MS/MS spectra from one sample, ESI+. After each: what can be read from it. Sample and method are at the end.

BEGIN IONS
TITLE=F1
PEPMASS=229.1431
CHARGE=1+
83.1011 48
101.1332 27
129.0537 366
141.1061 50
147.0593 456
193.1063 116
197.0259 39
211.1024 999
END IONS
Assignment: Composition C12H21O4+; not identified further. A better scan would help confirm this. Some main peaks are unassigned, so the spectrum may be mixed. Elutes at 1185 s.

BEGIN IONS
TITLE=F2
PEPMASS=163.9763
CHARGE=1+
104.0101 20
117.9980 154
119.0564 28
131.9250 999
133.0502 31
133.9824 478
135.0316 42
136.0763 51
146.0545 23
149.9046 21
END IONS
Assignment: Reads as inorganic or metal-containing ion. A better scan would help confirm this. Elutes at 1187 s.

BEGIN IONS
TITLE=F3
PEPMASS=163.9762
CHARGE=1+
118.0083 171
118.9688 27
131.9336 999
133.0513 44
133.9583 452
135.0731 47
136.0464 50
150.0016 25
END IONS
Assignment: Reads as inorganic or metal-containing ion. A better scan would help confirm this. Elutes at 1188 s.

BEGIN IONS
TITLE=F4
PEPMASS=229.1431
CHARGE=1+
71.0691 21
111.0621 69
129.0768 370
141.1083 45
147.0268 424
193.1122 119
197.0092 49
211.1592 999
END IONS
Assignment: Composition C12H21O4+; not identified further. A better scan would help confirm this. Some main peaks are unassigned, so the spectrum may be mixed. Elutes at 1181 s.

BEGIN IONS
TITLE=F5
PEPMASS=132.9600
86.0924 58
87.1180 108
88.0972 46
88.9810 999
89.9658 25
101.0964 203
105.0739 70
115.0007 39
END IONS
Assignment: Reads as inorganic or metal-containing ion. A better scan would help confirm this. Elutes at 1188 s.

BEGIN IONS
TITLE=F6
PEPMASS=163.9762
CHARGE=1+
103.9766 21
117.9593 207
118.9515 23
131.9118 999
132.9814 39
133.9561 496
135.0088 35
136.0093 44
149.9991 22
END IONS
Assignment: Reads as inorganic or metal-containing ion. A better scan would help confirm this. Elutes at 1185 s.

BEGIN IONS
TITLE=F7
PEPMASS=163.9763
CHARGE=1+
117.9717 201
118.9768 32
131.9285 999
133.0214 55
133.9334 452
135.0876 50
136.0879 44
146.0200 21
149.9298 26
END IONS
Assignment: Reads as inorganic or metal-containing ion. A better scan would help confirm this. Elutes at 1189 s.

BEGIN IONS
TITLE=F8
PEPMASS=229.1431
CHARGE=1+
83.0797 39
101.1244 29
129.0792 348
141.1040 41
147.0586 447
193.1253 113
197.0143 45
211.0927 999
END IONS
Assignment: Ion formula probably C12H21O4+. A better scan would help confirm this. Some main peaks are unassigned, so the spectrum may be mixed. Elutes at 1189 s.

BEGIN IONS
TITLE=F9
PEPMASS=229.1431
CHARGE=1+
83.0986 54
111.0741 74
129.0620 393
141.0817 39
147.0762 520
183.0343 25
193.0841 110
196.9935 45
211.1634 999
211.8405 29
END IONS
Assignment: Ion formula probably C12H21O4+. A better scan would help confirm this. Some main peaks are unassigned, so the spectrum may be mixed. Elutes at 1183 s.

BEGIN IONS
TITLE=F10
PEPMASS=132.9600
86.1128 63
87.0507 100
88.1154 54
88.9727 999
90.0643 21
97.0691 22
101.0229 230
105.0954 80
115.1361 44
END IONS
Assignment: Reads as inorganic or metal-containing ion. A better scan would help confirm this. Elutes at 1187 s.

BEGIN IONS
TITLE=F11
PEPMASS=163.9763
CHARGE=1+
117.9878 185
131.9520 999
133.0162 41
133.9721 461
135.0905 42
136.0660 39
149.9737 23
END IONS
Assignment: Reads as inorganic or metal-containing ion. A better scan would help confirm this. Elutes at 1184 s.

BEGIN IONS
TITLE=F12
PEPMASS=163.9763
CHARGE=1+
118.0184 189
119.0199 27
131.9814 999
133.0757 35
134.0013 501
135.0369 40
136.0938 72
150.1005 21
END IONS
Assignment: Reads as inorganic or metal-containing ion. A better scan would help confirm this. Elutes at 1182 s.

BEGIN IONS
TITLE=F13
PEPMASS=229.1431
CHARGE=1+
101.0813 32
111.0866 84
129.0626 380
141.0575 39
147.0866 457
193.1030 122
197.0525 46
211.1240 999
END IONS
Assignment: Ion formula probably C12H21O4+. A better scan would help confirm this. Some main peaks are unassigned, so the spectrum may be mixed. Elutes at 1184 s.

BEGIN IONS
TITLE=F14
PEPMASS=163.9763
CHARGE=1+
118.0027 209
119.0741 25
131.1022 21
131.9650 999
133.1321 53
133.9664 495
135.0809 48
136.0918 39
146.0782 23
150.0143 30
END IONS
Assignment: Reads as inorganic or metal-containing ion. A better scan would help confirm this. Elutes at 1186 s.

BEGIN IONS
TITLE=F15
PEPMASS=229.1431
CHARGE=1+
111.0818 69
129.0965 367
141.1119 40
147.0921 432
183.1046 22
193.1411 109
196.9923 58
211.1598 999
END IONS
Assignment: Ion formula probably C12H21O4+. A better scan would help confirm this. Some main peaks are unassigned, so the spectrum may be mixed. Elutes at 1182 s.

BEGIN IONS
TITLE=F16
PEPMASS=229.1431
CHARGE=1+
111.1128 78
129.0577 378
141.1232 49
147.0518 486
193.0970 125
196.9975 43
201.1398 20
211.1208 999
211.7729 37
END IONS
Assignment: Ion formula probably C12H21O4+. A better scan would help confirm this. Some main peaks are unassigned, so the spectrum may be mixed. Elutes at 1187 s.

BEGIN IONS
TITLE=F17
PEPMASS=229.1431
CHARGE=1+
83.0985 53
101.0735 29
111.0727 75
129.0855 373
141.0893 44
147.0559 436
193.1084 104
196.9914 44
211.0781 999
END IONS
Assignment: Ion formula probably C12H21O4+. A better scan would help confirm this. Some main peaks are unassigned, so the spectrum may be mixed. Elutes at 1188 s.

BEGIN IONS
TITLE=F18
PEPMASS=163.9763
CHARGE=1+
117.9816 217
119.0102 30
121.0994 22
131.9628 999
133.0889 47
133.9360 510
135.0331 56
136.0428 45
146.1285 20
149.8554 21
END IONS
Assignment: Reads as iron adduct ion (FeC3H8O4+). A better scan would help confirm this. Elutes at 1181 s.

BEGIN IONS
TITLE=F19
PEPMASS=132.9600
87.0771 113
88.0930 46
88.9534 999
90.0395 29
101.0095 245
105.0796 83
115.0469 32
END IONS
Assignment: Reads as inorganic or metal-containing ion. A better scan would help confirm this. Elutes at 1182 s.

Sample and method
Source: Homo sapiens
Instrument: LTQ Orbitrap Velos (Thermo Scientific)
Material: maternal plasma
Study: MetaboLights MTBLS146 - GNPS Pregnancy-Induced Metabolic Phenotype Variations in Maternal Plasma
